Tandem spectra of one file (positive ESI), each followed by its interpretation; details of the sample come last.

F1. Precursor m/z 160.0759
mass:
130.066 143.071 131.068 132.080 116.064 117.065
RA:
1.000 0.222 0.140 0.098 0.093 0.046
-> Ion formula C10H10NO+; adduct and structure open. A better scan would help confirm this. It comes off at 0.9 min.

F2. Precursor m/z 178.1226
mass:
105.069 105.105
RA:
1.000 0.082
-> Ion formula C11H16NO+; adduct and structure open. A better scan would help confirm this. (p = 0.93). It comes off at 2.5 min.
Peaks: 105.069: C8H9+

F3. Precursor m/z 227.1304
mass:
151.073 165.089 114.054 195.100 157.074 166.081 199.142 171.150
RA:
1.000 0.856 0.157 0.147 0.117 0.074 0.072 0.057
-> No annotation. It comes off at 1.5 min.

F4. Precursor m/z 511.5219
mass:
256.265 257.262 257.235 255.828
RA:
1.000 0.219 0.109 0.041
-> Tentative composition C32H67N2O2+. This ion alone may not settle the call. (p = 0.78). It comes off at 5.2 min.
Peaks: 256.265: C16H34NO+

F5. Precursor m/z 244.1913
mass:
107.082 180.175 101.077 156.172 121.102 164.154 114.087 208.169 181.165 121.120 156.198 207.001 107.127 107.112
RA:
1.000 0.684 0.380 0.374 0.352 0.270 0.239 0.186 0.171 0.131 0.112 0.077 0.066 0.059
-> Tentative composition C13H26NO3+. Much of the strong signal is not assigned to this ion. It comes off at 2.8 min.

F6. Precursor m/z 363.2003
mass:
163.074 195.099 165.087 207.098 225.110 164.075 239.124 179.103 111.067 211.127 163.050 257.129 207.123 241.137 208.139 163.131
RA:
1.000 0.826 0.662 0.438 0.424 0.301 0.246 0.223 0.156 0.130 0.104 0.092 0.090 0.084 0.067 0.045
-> Ion C13H27N6O6+, likely [M+H]+ of C13H26N6O6; structure open. (p = 0.88). It comes off at 2.3 min.
Peaks: 111.067: C4H7N4+ | 163.050: C8H7N2O2+ | 195.099: C7H11N6O+ | 207.098: C7H15N2O5+ | 208.139: C6H18N5O3+ | 225.110: C10H15N3O3+• | 239.124: C8H19N2O6+
Candidates for C13H26N6O6 [M+H]+, with the chance of each: COCN(CO)c1nc(N(CO)COC)nc(N(COC)COC)n1 0.47 | COCN(COC)c1nc(N(CO)CO)nc(N(COC)COC)n1 0.21 | COCN(CO)c1nc(N(COC)COC)nc(N(CO)C(C)O)n1 0.03 | not listed 0.29

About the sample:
Organism or sample type: Salinispora fenicalii
MS platform: 6520 Quadrupole Time-of-Flight LC/MS
Preparation in this study: Cultures grown in A1 medium, extracted with ethyl acetate at day 7 and 12; LC-MS on an Agilent 6520 Q-TOF, positive ionization.
Sample metadata: strain: CNR_942; setting: isolation site: Palau; time: day 7; medium: A1 medium; extract: ethyl acetate
Data set: Salinispora chemotyping project
Tags: salinispora
